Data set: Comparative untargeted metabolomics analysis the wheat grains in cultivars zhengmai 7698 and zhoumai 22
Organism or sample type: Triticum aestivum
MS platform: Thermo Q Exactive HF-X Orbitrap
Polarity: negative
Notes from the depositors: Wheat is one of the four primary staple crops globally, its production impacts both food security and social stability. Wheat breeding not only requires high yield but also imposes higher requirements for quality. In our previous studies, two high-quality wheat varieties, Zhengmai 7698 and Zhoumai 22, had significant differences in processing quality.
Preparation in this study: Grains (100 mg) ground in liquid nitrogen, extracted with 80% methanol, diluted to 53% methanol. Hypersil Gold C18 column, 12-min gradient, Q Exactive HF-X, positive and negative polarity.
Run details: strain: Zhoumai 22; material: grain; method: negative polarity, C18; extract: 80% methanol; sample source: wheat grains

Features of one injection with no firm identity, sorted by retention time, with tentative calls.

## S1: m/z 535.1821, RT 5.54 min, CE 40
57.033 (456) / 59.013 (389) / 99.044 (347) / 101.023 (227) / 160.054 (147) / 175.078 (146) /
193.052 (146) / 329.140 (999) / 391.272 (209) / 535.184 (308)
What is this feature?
Ion formula C26H31O12-; adduct and structure open. This scan alone may not settle the call. The spectrum may be mixed.

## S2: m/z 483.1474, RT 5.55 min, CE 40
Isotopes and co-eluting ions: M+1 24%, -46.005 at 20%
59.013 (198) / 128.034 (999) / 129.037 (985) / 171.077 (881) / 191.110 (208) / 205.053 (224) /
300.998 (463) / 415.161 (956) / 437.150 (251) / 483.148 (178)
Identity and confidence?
No confident match or formula.

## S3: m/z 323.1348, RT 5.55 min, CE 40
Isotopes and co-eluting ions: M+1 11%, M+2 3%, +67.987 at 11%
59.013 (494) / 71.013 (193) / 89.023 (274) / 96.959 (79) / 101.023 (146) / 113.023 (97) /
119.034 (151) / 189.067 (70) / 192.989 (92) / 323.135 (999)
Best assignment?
Not annotated.
